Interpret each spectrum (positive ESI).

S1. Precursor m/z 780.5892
121.1226 4
137.1350 4
146.9799 11
163.1480 3
164.0072 4
184.0721 100
185.0762 9
201.1703 4
206.1945 4
337.2730 8 C21H37O3+
361.2724 9 C23H37O3+
363.2934 5
387.2913 13 C28H37N+•
389.3029 11
390.3042 8
391.3061 5
392.2927 5
393.3121 4
446.3307 4
599.4933 11
600.4956 5
637.5610 5
639.5572 8
641.5793 4
723.4927 8
724.4811 4
778.5779 4
778.6255 4
Likely formula C45H82NO7P ([M+H]+, ion C45H83NO7P+). Class: Glycerophospholipids. This scan alone may not settle the call. tR 11.4 min.

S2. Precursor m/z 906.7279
98.0639 4
181.0834 5
184.0732 100
185.0717 4
186.0767 7
233.1387 4
253.1046 4
265.2721 4
279.1554 4
305.2073 5
383.2383 4
423.1971 5
476.3037 4
484.4282 4
502.5016 5
520.5083 15 C34H66NO2+
521.5035 7
674.6075 4 C43H80NO4+
757.6049 4
777.4440 4
844.6142 4
845.5964 4
902.5809 4
902.6935 5
903.6033 5
903.6934 5
904.7249 13
906.7381 23 C54H101NO7P+ precursor
Likely the lipid PC O-46:5 (C54H100NO7P, [M+H]+). tR 11.4 min.

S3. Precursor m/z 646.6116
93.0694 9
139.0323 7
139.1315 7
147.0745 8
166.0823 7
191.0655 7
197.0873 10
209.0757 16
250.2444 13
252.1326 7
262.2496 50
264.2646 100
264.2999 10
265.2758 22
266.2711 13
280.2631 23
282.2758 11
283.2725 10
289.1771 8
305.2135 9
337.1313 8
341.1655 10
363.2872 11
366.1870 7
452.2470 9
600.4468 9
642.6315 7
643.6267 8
Ion formula probably C42H80NO3+. Some main peaks are unassigned, so the spectrum may be mixed. tR 11.5 min.

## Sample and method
Organism: Homo sapiens
Mass spectrometer: maXis
Sample metadata: clinical group: cystic fibrosis; material: sputum; extract: ethyl acetate and methanol; method: Bruker maXis Impact II, C18 reversed-phase LC-MS/MS
Study: Longitudinal CF Sputum Samples
